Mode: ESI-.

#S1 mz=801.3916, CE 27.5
59.014, 77% "C2H3O2-"
71.014, 68% "C3H3O2-"
89.024, 50% "C3H5O3-"
125.024, 81% "C6H5O3-"
169.014, 100% "C7H5O5-"
171.103, 56% "C9H15O3-"
233.155, 54% "C15H21O2-"
403.248, 42% "C24H35O5-"
783.382, 98% "C39H59O16-"
801.392, 89% "C39H61O17- (precursor)"
Assignment: Tentative composition C39H61O17-.

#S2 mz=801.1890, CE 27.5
71.014, 7% "C3H3O2-"
107.014, 7%
123.009, 11%
125.025, 54% "C6H5O3-"
168.006, 8%
169.014, 75% "C7H5O5-"
177.040, 10% "C6H9O6-"
497.167, 7% "C23H29O12-"
649.177, 100% "C30H33O16-"
650.181, 19%
Assignment: Likely formula C37H38O20 ([M-H]-, ion C37H37O20-).

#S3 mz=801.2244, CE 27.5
57.034, 10% "C3H5O-"
85.030, 7% "C4H5O2-"
125.024, 54% "C6H5O3-"
169.014, 100% "C7H5O5-"
169.124, 6% "C10H17O2-"
195.139, 98% "C12H19O2-"
255.160, 10% "C14H23O4-"
299.150, 8% "C15H23O6-"
305.067, 9% "C15H13O7-"
457.078, 15% "C22H17O11-"
Assignment: Tentative composition C38H41O19-.

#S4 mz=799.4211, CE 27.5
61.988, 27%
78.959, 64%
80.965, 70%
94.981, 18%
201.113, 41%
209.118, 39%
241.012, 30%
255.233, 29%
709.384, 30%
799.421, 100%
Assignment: No annotation.

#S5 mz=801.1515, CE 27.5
93.034, 9% "C6H5O-"
107.014, 9%
125.024, 51% "C6H5O3-"
169.014, 97% "C7H5O5-"
173.045, 22% "C7H9O5-"
191.056, 18% "C7H11O6-"
325.055, 15%
343.067, 17% "C14H15O10-"
495.076, 100%
496.080, 11%
Assignment: Tentative composition C36H33O21-.

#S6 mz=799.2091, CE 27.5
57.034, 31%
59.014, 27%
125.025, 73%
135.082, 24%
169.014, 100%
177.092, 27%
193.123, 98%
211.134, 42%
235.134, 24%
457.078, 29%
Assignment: Low-mass fragments fit 135.082 C9H11O-, 125.025 C6H5O3-, 59.014 C2H3O2-, 57.034 C3H5O-.

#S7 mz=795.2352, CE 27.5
57.035, 25% "C3H5O-"
59.014, 28% "C2H3O2-"
135.082, 23% "C9H11O-"
169.014, 19% "C7H5O5-"
177.092, 28% "C11H13O2-"
193.123, 100% "C12H17O2-"
211.134, 42% "C12H19O3-"
235.134, 23% "C14H19O3-"
253.145, 22% "C14H21O4-"
453.104, 20% "C20H21O12-"
Assignment: Tentative composition C36H43O20-.

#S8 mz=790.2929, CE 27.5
59.014, 9% "C2H3O2-"
71.014, 9% "C3H3O2-"
107.014, 9%
123.009, 14%
125.025, 65% "C6H5O3-"
130.087, 80% "C6H12NO2-"
169.014, 53% "C7H5O5-"
486.271, 25% "C24H40NO9-"
638.282, 36% "C31H44NO13-"
790.293, 100% "C38H48NO17- (precursor)"
Assignment: Likely formula C38H49NO17 ([M-H]-, ion C38H48NO17-).

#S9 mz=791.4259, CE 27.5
61.988, 12%
71.014, 12% "C3H3O2-"
79.957, 17%
80.965, 100% "HO3S-"
94.981, 17% "CH3O3S-"
148.991, 7% "C4H5O4S-"
152.985, 7%
164.986, 15% "C4H5O5S-"
225.007, 24% "C6H9O7S-"
791.424, 93% "C39H67O14S- (precursor)"
Assignment: Tentative composition C39H67O14S-.

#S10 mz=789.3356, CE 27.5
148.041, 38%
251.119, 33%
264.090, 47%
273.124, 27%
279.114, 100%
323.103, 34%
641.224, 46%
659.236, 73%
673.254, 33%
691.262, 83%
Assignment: No annotation.

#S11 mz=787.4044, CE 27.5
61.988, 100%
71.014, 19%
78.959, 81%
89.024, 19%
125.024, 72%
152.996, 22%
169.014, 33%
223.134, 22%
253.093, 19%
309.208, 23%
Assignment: Low-mass fragments fit 125.024 C6H5O3-, 89.024 C3H5O3-, 71.014 C3H3O2-. Possible markers: 89.024 (lactate).

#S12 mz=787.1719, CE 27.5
125.024, 60% "C6H5O3-"
161.024, 3%
169.014, 100% "C7H5O5-"
170.018, 4%
305.066, 4% "C15H13O7-"
313.055, 2%
316.023, 4%
457.077, 7% "C22H17O11-"
625.139, 4%
635.088, 7% "C27H23O18-"
Assignment: Likely formula C36H36O20 ([M-H]-, ion C36H35O20-).

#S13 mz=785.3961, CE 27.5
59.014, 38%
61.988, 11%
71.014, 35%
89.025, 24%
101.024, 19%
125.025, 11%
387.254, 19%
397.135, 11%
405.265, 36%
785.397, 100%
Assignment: Low-mass fragments fit 125.025 C6H5O3-, 101.024 C4H5O3-, 89.025 C3H5O3-, 71.014 C3H3O2-, 59.014 C2H3O2-. Possible markers: 89.025 (lactate).

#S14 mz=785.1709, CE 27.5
61.988, 6%
105.019, 2%
121.030, 100% "C7H5O2-"
122.033, 4%
165.019, 3%
181.066, 2%
209.045, 68% "C10H9O5-"
210.049, 3%
313.072, 5% "C17H13O6-"
401.087, 10% "C20H17O9-"
Assignment: [M-H]- of C40H34O17; best candidate, uncertain: O=C(O)c1ccc(C(=O)OCCOC(=O)c2ccc(C(=O)OCCOC(=O)c3ccc(C(=O)OCCOC(=O)c4ccc(C(=O)OCCO)cc4)cc3)cc2)cc1.
Ranked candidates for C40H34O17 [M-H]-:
  O=C(O)c1ccc(C(=O)OCCOC(=O)c2ccc(C(=O)OCCOC(=O)c3ccc(C(=O)OCCOC(=O)c4ccc(C(=O)OCCO)cc4)cc3)cc2)cc1 (0.67)
  other (0.33)

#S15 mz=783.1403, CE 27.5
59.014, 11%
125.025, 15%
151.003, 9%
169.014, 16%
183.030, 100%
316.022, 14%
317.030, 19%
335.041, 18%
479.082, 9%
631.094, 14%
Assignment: Low-mass fragments fit 125.025 C6H5O3-, 59.014 C2H3O2-.

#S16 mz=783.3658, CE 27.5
59.014, 26% "C2H3O2-"
71.014, 24% "C3H3O2-"
75.009, 15% "C2H3O3-"
85.030, 20% "C4H5O2-"
99.009, 10% "C4H3O3-"
113.025, 16% "C5H5O3-"
371.244, 11% "C20H35O6-"
533.296, 14% "C26H45O11-"
535.311, 13% "C26H47O11-"
783.366, 100% "C35H59O19- (precursor)"
Assignment: Likely formula C35H60O19 ([M-H]-, ion C35H59O19-).

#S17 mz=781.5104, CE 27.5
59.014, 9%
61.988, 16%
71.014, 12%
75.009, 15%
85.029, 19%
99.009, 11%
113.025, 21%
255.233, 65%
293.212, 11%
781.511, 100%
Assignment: Low-mass fragments fit 113.025 C5H5O3-, 99.009 C4H3O3-, 85.029 C4H5O2-, 75.009 C2H3O3-, 71.014 C3H3O2-, 59.014 C2H3O2-. Possible markers: 113.025 (hexuronic acid or hexose fragment).

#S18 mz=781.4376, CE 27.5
59.014, 15% "C2H3O2-"
61.988, 11%
80.965, 9%
99.009, 8% "C4H3O3-"
181.123, 11% "C11H17O2-"
207.102, 25% "C12H15O3-"
225.113, 58% "C12H17O4-"
277.217, 100% "C18H29O2-"
278.221, 11%
721.417, 21% "C39H61O12-"
Assignment: Tentative composition C41H65O14-.

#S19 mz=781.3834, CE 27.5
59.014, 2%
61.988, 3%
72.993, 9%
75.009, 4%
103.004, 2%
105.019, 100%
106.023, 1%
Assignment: Low-mass fragments fit 105.019 C3H5O4-, 72.993 C2HO3-.

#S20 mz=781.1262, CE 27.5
59.014, 9% "C2H3O2-"
107.014, 6%
123.009, 16%
125.024, 72% "C6H5O3-"
166.998, 10%
169.014, 100% "C7H5O5-"
331.046, 10% "C16H11O8-"
449.072, 65% "C20H17O12-"
450.075, 10%
781.130, 7% "C36H29O20- (precursor)"
Assignment: Likely formula C36H30O20 ([M-H]-, ion C36H29O20-).

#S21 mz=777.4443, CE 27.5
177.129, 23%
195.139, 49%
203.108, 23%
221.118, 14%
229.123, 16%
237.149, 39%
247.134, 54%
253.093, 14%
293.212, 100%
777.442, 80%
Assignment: Not annotated.

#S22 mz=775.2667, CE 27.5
57.034, 23% "C3H5O-"
59.014, 26% "C2H3O2-"
109.066, 15% "C7H9O-"
135.082, 20% "C9H11O-"
177.092, 25% "C11H13O2-"
193.123, 100% "C12H17O2-"
211.134, 40% "C12H19O3-"
235.134, 23% "C14H19O3-"
253.144, 18% "C14H21O4-"
433.135, 24% "C18H25O12-"
Assignment: Tentative composition C34H47O20-.

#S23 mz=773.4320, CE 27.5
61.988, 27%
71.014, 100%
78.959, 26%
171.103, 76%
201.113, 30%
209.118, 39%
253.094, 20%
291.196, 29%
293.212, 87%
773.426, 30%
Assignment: Low-mass fragments fit 171.103 C9H15O3-, 71.014 C3H3O2-.

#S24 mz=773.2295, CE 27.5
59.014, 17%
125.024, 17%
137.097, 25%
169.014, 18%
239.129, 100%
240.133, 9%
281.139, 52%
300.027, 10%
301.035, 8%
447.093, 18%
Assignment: Low-mass fragments fit 137.097 C9H13O-, 125.024 C6H5O3-, 59.014 C2H3O2-.

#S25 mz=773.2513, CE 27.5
57.034, 25% "C3H5O-"
59.014, 25% "C2H3O2-"
109.066, 17% "C7H9O-"
135.082, 21% "C9H11O-"
177.092, 28% "C11H13O2-"
193.123, 100% "C12H17O2-"
211.134, 40% "C12H19O3-"
235.134, 23% "C14H19O3-"
253.145, 17% "C14H21O4-"
431.119, 39% "C18H23O12-"
Assignment: Tentative composition C34H45O20-.

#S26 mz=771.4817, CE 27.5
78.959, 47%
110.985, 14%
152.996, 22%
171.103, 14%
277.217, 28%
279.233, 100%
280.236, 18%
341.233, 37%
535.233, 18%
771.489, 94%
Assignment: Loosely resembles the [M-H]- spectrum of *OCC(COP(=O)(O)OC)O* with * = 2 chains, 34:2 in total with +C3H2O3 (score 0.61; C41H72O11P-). Low-mass fragments fit 171.103 C9H15O3-.

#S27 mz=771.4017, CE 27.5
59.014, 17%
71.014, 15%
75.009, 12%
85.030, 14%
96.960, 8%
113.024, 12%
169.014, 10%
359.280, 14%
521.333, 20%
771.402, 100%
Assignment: Low-mass fragments fit 113.024 C5H5O3-, 85.030 C4H5O2-, 75.009 C2H3O3-, 71.014 C3H3O2-, 59.014 C2H3O2-. Possible markers: 113.024 (hexuronic acid or hexose fragment).

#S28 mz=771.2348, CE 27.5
57.034, 24% "C3H5O-"
59.014, 26% "C2H3O2-"
109.066, 17% "C7H9O-"
135.082, 21% "C9H11O-"
177.092, 26% "C11H13O2-"
193.123, 100% "C12H17O2-"
211.134, 40% "C12H19O3-"
235.134, 24% "C14H19O3-"
253.144, 18% "C14H21O4-"
429.103, 35% "C18H21O12-"
Assignment: Tentative composition C34H43O20-.

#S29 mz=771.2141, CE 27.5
61.988, 25%
107.014, 8%
123.009, 16%
125.025, 73% "C6H5O3-"
139.004, 6%
168.007, 8%
169.014, 100% "C7H5O5-"
619.203, 5% "C30H35O14-"
633.074, 22% "C27H21O18-"
771.214, 77% "C37H39O18- (precursor)"
Assignment: Tentative composition C37H39O18-.

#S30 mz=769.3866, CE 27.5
59.014, 25% "C2H3O2-"
61.988, 13%
71.014, 24% "C3H3O2-"
85.030, 21% "C4H5O2-"
96.960, 33%
113.024, 17% "C5H5O3-"
125.025, 34% "C6H5O3-"
169.014, 37% "C7H5O5-"
519.317, 15% "C26H47O10-"
769.387, 100% "C35H61O18- (precursor)"
Assignment: Tentative composition C35H61O18-.

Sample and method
Organism listed for the study: Calliandra haematocephala
Mass spectrometer: Q Exactive
Dataset: Reference metabolome of Calliandra haematocephala, several tissues, redundant spectra removed
